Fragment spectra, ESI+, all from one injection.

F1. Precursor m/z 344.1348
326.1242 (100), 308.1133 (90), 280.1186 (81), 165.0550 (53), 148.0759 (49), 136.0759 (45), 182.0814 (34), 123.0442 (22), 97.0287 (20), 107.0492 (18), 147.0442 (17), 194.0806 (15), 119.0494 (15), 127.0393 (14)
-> Likely N-Fructosyl tyrosine, O=C(O)C(Cc1ccc(O)cc1)NCC1(O)OC(CO)C(O)C1O or a close isomer (C15H21NO8, [M+H]+). Class: Carboxylic acids and derivatives. Elutes at 24 s.
Structure candidates for C15H21NO8 [M+H]+, most likely first: 18% N-(1-deoxy-fructopyranos-1-yl)-tyrosine betaine, O=C(O)C(Cc1ccc(O)cc1)NCC1(O)OCC(O)C(O)C1O | 17% N-Fructosyl tyrosine, O=C(O)C(Cc1ccc(O)cc1)NCC1(O)OC(CO)C(O)C1O | 3% O=C(O)C(Cc1ccc(O)cc1)NCC(=O)C(O)C(O)C(O)CO | 62% something else
Fragment ions: m/z 326.1242 C15H20NO7+ (loss of H2O) | m/z 308.1133 C15H18NO6+ (loss of 2 H2O) | m/z 280.1186 C14H18NO5+ (loss of CH2O2 + H2O) | m/z 194.0806 C10H12NO3+ | m/z 182.0814 C9H12NO3+ | m/z 165.0550 C9H9O3+ | m/z 148.0759 C9H10NO+ | m/z 147.0442 C9H7O2+ | m/z 136.0759 C8H10NO+ | m/z 127.0393 C6H7O3+ | m/z 123.0442 C7H7O2+ | m/z 119.0494 C8H7O+ | m/z 107.0492 C7H7O+ | m/z 97.0287 C5H5O2+

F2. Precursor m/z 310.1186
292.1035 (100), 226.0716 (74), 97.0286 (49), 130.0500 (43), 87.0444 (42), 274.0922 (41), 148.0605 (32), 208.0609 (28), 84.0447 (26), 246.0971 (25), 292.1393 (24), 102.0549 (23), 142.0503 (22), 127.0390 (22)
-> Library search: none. No formula scored well. Fragments with one fitting formula: 142.0503 C6H8NO3+, 102.0549 C4H8NO2+, 97.0286 C5H5O2+, 87.0444 C4H7O2+, 84.0447 C4H6NO+. Often a marker: 84.0447 (glutamate or glutamine fragment); isomers are possible. Elutes at 26 s.

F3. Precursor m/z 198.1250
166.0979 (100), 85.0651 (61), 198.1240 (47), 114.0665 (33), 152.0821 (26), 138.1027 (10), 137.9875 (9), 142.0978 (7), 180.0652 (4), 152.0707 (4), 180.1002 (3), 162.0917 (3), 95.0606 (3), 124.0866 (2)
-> C9H16N3O2+; most likely C9H15N3O2 as [M+H]+. No structure assigned. Elutes at 32 s.
Fragment ions: m/z 198.1240 C9H16N3O2+ (precursor) | m/z 166.0979 C8H12N3O+ (loss of CH4O) | m/z 152.0821 C7H10N3O+ (loss of C2H6O) | m/z 142.0978 C6H12N3O+ (loss of C3H4O) | m/z 138.1027 C7H12N3+ (loss of C2H4O2) | m/z 114.0665 C4H8N3O+ (loss of C5H8O) | m/z 85.0651 C5H9O+

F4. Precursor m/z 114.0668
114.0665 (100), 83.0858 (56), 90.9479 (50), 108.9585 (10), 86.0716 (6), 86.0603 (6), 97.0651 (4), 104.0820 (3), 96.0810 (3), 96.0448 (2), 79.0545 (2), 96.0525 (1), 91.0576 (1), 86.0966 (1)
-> Best ion formula, uncertain: C4H8N3O+. Elutes at 32 s.

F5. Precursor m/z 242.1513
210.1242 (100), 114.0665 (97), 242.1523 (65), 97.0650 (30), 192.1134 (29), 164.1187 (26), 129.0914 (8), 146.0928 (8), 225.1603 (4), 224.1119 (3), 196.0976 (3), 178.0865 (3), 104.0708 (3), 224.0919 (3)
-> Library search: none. Candidate ion formulas, none certain: C11H20N3O3+ (score 0.50, explains 84%). Neutral losses: CH4O to 210.1242. Fragments with one fitting formula: 129.0914 C7H13O2+, 114.0665 C4H8N3O+, 97.0650 C6H9O+. Elutes at 37 s.

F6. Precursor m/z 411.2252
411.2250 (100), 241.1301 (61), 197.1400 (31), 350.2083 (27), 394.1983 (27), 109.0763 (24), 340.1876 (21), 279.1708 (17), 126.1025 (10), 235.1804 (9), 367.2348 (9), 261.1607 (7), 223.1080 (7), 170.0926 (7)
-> C19H31N4O6+; most likely C19H30N4O6 as [M+H]+. No structure assigned. Elutes at 123 s.
Fragment ions: m/z 411.2250 C19H31N4O6+ (precursor) | m/z 394.1983 C19H28N3O6+ (loss of NH3) | m/z 367.2348 C18H31N4O4+ (loss of CO2) | m/z 350.2083 C18H28N3O4+ (loss of CH3NO2) | m/z 340.1876 C16H26N3O5+ (loss of C3H5NO) | m/z 279.1708 C15H23N2O3+ | m/z 261.1607 C15H21N2O2+ | m/z 241.1301 C10H17N4O3+ | m/z 235.1804 C14H23N2O+ | m/z 223.1080 C11H15N2O3+ | m/z 197.1400 C9H17N4O+ | m/z 170.0926 C7H12N3O2+ | m/z 126.1025 C6H12N3+ | m/z 109.0763 C6H9N2+

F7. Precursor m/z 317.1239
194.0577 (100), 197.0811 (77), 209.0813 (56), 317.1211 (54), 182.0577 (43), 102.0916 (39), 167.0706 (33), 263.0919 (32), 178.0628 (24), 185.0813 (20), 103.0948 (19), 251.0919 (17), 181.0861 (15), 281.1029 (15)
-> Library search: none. No formula scored well. Neutral losses: 2 H2O to 281.1029, 3 H2O to 263.0919, C5H8O4 to 185.0813. Fragments with one fitting formula: 102.0916 C5H12NO+. Elutes at 124 s.

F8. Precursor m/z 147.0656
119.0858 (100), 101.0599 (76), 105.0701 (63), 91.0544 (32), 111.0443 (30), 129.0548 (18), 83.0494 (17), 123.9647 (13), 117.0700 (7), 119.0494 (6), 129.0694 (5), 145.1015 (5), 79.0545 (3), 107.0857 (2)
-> Ion formula C6H11O4+; adduct and structure open. Possibly formed in the source. Elutes at 158 s.

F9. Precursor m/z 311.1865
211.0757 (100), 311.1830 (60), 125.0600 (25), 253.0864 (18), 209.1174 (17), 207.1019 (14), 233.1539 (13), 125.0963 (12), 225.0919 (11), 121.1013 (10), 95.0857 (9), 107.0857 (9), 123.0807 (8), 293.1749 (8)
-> Likely calcium adduct ion: CaC11H31N2O5+. Elutes at 193 s.

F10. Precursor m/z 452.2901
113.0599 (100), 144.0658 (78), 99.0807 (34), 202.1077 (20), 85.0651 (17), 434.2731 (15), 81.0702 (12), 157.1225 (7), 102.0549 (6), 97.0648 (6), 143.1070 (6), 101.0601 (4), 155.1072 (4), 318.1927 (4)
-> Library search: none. No formula scored well. Fragments with one fitting formula: 144.0658 C6H10NO3+, 143.1070 C8H15O2+, 113.0599 C6H9O2+, 102.0549 C4H8NO2+, 99.0807 C6H11O+, 85.0651 C5H9O+, 81.0702 C6H9+. Elutes at 212 s.

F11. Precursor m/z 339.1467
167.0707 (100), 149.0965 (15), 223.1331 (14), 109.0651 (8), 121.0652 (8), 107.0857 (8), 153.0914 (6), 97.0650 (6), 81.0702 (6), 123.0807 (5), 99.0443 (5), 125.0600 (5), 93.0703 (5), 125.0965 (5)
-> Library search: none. Candidate ion formulas, none certain: C18H19N4O3+ (score 0.10, explains 100%). Fragments with one fitting formula: 149.0965 C10H13O+, 125.0600 C7H9O2+, 123.0807 C8H11O+, 121.0652 C8H9O+, 109.0651 C7H9O+, 107.0857 C8H11+, 99.0443 C5H7O2+, 97.0650 C6H9O+, 93.0703 C7H9+, 81.0702 C6H9+. Elutes at 236 s.

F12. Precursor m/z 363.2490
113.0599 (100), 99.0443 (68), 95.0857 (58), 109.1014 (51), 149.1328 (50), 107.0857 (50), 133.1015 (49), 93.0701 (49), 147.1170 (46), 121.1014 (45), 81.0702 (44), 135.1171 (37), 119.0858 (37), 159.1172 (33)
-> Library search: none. Candidate ion formulas, none certain: C17H35N2O6+ (score 0.49, explains 100%). Fragments with one fitting formula: 159.1172 C12H15+, 149.1328 C11H17+, 147.1170 C11H15+, 135.1171 C10H15+, 133.1015 C10H13+, 119.0858 C9H11+, 113.0599 C6H9O2+, 109.1014 C8H13+, 107.0857 C8H11+, 99.0443 C5H7O2+, 95.0857 C7H11+, 93.0701 C7H9+, 81.0702 C6H9+. Elutes at 267 s.

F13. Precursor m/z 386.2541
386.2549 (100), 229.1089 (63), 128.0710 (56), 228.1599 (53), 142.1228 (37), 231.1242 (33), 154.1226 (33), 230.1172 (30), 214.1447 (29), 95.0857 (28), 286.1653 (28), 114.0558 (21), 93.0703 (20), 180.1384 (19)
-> Best ion formula, uncertain: C20H36NO6+. Elutes at 289 s.
Fragment ions: m/z 386.2549 C20H36NO6+ (precursor) | m/z 286.1653 C14H24NO5+ | m/z 231.1242 C11H19O5+ | m/z 228.1599 C12H22NO3+ | m/z 214.1447 C11H20NO3+ | m/z 180.1384 C11H18NO+ | m/z 154.1226 C9H16NO+ | m/z 142.1228 C8H16NO+ | m/z 128.0710 C6H10NO2+ | m/z 114.0558 C5H8NO2+ | m/z 95.0857 C7H11+ | m/z 93.0703 C7H9+

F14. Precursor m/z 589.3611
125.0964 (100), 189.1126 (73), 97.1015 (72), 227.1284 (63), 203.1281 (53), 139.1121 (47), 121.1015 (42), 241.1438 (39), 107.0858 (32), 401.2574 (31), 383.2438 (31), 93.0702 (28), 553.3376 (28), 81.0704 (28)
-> Best ion formula, uncertain: C30H53O11+. Elutes at 319 s.
Fragment ions: m/z 553.3376 C30H49O9+ (loss of 2 H2O) | m/z 383.2438 C21H35O6+ | m/z 241.1438 C13H21O4+ | m/z 227.1284 C12H19O4+ | m/z 203.1281 C10H19O4+ | m/z 189.1126 C9H17O4+ | m/z 139.1121 C9H15O+ | m/z 107.0858 C8H11+ | m/z 97.1015 C7H13+ | m/z 93.0702 C7H9+ | m/z 81.0704 C6H9+

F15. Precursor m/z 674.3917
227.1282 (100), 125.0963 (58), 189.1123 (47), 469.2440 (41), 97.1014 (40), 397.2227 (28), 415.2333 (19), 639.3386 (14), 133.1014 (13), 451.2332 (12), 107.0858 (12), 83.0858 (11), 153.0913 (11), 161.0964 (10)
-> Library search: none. Candidate ion formulas, none certain: C37H56NO10+ (score 0.47, explains 100%). Fragments with one fitting formula: 133.1014 C10H13+, 107.0858 C8H11+, 97.1014 C7H13+, 83.0858 C6H11+. Elutes at 320 s.

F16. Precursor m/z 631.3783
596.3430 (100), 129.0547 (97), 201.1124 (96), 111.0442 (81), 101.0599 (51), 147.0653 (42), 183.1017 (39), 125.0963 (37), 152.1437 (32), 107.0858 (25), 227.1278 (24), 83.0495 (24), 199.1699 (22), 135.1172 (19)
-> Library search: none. No formula scored well. Neutral losses: H2O + NH3 to 596.3430. Fragments with one fitting formula: 152.1437 C10H18N+, 135.1172 C10H15+, 107.0858 C8H11+, 101.0599 C5H9O2+, 83.0495 C5H7O+. Elutes at 335 s.

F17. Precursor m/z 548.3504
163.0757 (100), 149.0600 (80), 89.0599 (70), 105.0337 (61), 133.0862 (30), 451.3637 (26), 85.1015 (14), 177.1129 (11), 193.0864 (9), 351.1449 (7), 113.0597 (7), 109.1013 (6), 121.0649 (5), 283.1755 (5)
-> Tentatively CCCCCCCCCCCCOCCOCCOCCOCCOCCOCCOS(=O)(=O)O or a related isomer (C24H50O10S, [M+NH4]+). Class: Organic sulfuric acids and derivatives. This scan alone may not settle the call. Elutes at 364 s.
Structure candidates for C24H50O10S [M+NH4]+, most likely first: 54% CCCCCCCCCCCCOCCOCCOCCOCCOCCOCCOS(=O)(=O)O | 46% something else
Fragment ions: m/z 451.3637 C24H51O7+ (loss of H3NO3S) | m/z 283.1755 C12H27O7+ | m/z 193.0864 C11H13O3+ | m/z 177.1129 C8H17O4+ | m/z 163.0757 C10H11O2+ | m/z 149.0600 C9H9O2+ | m/z 133.0862 C6H13O3+ | m/z 121.0649 C8H9O+ | m/z 113.0597 C6H9O2+ | m/z 109.1013 C8H13+ | m/z 105.0337 C7H5O+ | m/z 89.0599 C4H9O2+ | m/z 85.1015 C6H13+

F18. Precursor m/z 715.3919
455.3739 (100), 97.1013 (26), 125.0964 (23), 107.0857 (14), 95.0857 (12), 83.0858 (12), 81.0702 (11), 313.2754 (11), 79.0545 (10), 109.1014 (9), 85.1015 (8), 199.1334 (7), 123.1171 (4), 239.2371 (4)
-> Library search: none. Candidate ion formulas, none certain: C36H59O14+ (score 0.67, explains 100%). If right, neutral C36H58O14, [M+H]+. If C36H59O14+: main product ions: 455.3739 C27H51O5+, 313.2754 C19H37O3+, 239.2371 C16H31O+, 199.1334 C11H19O3+, 123.1171 C9H15+, 109.1014 C8H13+, 107.0857 C8H11+, 97.1013 C7H13+, 95.0857 C7H11+, 85.1015 C6H13+, 83.0858 C6H11+, 81.0702 C6H9+, 79.0545 C6H7+. Elutes at 365 s.

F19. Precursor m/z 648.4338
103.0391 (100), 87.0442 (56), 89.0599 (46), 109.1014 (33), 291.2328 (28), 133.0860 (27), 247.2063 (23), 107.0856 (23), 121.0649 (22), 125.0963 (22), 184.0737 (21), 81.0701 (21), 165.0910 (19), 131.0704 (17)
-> Best ion formula, uncertain: C33H62NO11+. Elutes at 383 s.
Fragment ions: m/z 291.2328 C19H31O2+ | m/z 247.2063 C17H27O+ | m/z 184.0737 C9H12O4+• | m/z 165.0910 C10H13O2+ | m/z 133.0860 C6H13O3+ | m/z 131.0704 C6H11O3+ | m/z 121.0649 C8H9O+ | m/z 109.1014 C8H13+ | m/z 107.0856 C8H11+ | m/z 103.0391 C4H7O3+ | m/z 89.0599 C4H9O2+ | m/z 87.0442 C4H7O2+ | m/z 81.0701 C6H9+

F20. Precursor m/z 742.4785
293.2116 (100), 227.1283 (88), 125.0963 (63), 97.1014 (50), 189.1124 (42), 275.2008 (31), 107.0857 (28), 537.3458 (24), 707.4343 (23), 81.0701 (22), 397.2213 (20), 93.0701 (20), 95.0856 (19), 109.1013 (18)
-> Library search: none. Candidate ion formulas, none certain: C39H68NO12+ (score 0.11, explains 100%). Fragments with one fitting formula: 109.1013 C8H13+, 107.0857 C8H11+, 97.1014 C7H13+, 95.0856 C7H11+, 93.0701 C7H9+, 81.0701 C6H9+. Elutes at 401 s.

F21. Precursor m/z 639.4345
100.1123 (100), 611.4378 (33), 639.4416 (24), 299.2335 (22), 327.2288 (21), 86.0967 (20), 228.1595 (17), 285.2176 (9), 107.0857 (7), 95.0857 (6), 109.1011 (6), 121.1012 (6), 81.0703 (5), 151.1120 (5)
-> C33H59N4O8+; most likely C33H58N4O8 as [M+H]+. No structure assigned. Class: Peptidomimetics. This scan alone may not settle the call. Elutes at 418 s.
Structure candidates for C33H58N4O8 [M+H]+, most likely first: 27% Sporidesmolide-I, CC(C)CC1N=C(O)C(C(C)C)N=C(O)C(C(C)C)OC(=O)C(CC(C)C)N(C)C(=O)C(C(C)C)N=C(O)C(C(C)C)OC1=O | 12% CC(C)CC1NC(=O)C(C(C)C)NC(=O)CC(C)COC(=O)C(CC(C)C)N(C)C(=O)C(C(C)C)NC(=O)C(C(C)C)OC1=O | 61% something else
Fragment ions: m/z 639.4416 C33H59N4O8+ (precursor) | m/z 611.4378 C32H59N4O7+ (loss of CO) | m/z 327.2288 C17H31N2O4+ | m/z 299.2335 C16H31N2O3+ | m/z 285.2176 C15H29N2O3+ | m/z 228.1595 C12H22NO3+ | m/z 151.1120 C10H15O+ | m/z 109.1011 C8H13+ | m/z 107.0857 C8H11+ | m/z 100.1123 C6H14N+ | m/z 95.0857 C7H11+ | m/z 86.0967 C5H12N+ | m/z 81.0703 C6H9+

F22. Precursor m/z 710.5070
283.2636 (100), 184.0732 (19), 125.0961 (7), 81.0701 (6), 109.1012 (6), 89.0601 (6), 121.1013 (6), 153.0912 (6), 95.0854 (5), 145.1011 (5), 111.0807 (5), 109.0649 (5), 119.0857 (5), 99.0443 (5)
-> Best ion formula, uncertain: C34H73NNaO12+. Another ion of the same compound would help confirm this. Elutes at 444 s.
Fragment ions: m/z 283.2636 C18H35O2+ | m/z 153.0912 C9H13O2+ | m/z 145.1011 C11H13+ | m/z 119.0857 C9H11+ | m/z 111.0807 C7H11O+ | m/z 109.1012 C8H13+ | m/z 109.0649 C7H9O+ | m/z 99.0443 C5H7O2+ | m/z 95.0854 C7H11+ | m/z 89.0601 C4H9O2+ | m/z 81.0701 C6H9+

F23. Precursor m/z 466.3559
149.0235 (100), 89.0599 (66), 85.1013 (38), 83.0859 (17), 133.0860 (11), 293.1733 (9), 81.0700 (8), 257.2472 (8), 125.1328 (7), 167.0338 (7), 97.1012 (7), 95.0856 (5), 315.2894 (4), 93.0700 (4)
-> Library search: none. No formula scored well. Fragments with one fitting formula: 125.1328 C9H17+, 97.1012 C7H13+, 95.0856 C7H11+, 89.0599 C4H9O2+, 85.1013 C6H13+, 83.0859 C6H11+, 81.0700 C6H9+. Often a marker: 89.0599 (polyethylene glycol unit); isomers are possible. Elutes at 448 s.

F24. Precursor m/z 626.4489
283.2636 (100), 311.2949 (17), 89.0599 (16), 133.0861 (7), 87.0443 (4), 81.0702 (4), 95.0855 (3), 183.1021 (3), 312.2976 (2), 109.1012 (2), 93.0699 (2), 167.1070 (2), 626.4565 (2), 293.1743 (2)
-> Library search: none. Candidate ion formulas, none certain: C31H64NO11+ (score 0.32, explains 96%). Fragments with one fitting formula: 89.0599 C4H9O2+. Often a marker: 89.0599 (polyethylene glycol unit); isomers are possible. Elutes at 449 s.

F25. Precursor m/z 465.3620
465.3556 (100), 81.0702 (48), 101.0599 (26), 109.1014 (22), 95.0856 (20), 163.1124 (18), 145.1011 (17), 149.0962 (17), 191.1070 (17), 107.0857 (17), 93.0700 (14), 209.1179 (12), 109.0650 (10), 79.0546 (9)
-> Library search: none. Candidate ion formulas, none certain: C25H53O5S+ (score 0.33, explains 100%). Fragments with one fitting formula: 163.1124 C11H15O+, 145.1011 C11H13+, 109.1014 C8H13+, 109.0650 C7H9O+, 107.0857 C8H11+, 95.0856 C7H11+, 93.0700 C7H9+, 81.0702 C6H9+, 79.0546 C6H7+. Elutes at 454 s.

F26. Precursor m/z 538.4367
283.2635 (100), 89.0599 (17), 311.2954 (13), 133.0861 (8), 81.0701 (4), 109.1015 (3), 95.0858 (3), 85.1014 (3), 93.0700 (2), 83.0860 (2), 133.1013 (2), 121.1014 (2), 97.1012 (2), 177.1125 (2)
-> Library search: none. Candidate ion formulas, none certain: C34H56N3O2+ (score 0.09, explains 85%). Fragments with one fitting formula: 89.0599 C4H9O2+. Often a marker: 89.0599 (polyethylene glycol unit); isomers are possible. Elutes at 455 s.

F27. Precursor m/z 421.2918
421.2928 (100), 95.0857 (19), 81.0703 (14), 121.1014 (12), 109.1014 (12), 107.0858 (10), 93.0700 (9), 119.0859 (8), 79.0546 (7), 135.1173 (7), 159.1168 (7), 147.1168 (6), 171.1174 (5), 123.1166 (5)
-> C23H42NaO5+; most likely C23H42O5 as [M+Na]+. No structure assigned. Another ion of the same compound would help confirm this. Elutes at 462 s.
Fragment ions: m/z 421.2928 C23H42NaO5+ (precursor) | m/z 171.1174 C13H15+ | m/z 159.1168 C12H15+ | m/z 147.1168 C11H15+ | m/z 135.1173 C10H15+ | m/z 123.1166 C9H15+ | m/z 119.0859 C9H11+ | m/z 109.1014 C8H13+ | m/z 107.0858 C8H11+ | m/z 95.0857 C7H11+ | m/z 93.0700 C7H9+ | m/z 81.0703 C6H9+ | m/z 79.0546 C6H7+

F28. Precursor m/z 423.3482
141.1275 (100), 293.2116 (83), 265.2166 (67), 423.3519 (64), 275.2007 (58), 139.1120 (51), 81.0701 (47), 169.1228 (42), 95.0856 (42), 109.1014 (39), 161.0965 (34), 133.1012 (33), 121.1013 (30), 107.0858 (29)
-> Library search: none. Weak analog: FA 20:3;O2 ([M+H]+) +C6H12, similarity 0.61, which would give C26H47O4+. Candidate ion formulas, none certain: C26H47O4+ (score 0.89, explains 94%). If C26H47O4+: fragment formulas: 293.2116 C18H29O3+, 265.2166 C17H29O2+, 169.1228 C10H17O2+, 161.0965 C11H13O+, 141.1275 C9H17O+, 139.1120 C9H15O+, 133.1012 C10H13+, 109.1014 C8H13+, 107.0858 C8H11+, 95.0856 C7H11+, 81.0701 C6H9+. Elutes at 467 s.

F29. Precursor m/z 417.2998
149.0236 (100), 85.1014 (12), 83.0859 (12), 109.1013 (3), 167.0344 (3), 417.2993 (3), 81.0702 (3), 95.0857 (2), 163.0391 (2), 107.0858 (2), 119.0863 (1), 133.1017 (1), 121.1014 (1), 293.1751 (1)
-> C26H41O4+; most likely C26H40O4 as [M+H]+. No structure assigned. Elutes at 470 s.
Structure candidates for C26H40O4 [M+H]+, most likely first: 13% CCCCCC=CCCOC(=O)c1ccccc1C(=O)OCCCCCCCCC (in silico) | 87% something else
Fragment ions: m/z 417.2993 C26H41O4+ (precursor) | m/z 149.0236 C8H5O3+ | m/z 85.1014 C6H13+ | m/z 83.0859 C6H11+

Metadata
Organism listed for the study: Homo sapiens
Acquired on: Q Exactive
This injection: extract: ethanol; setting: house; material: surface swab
Data set: Homechem LCMS data
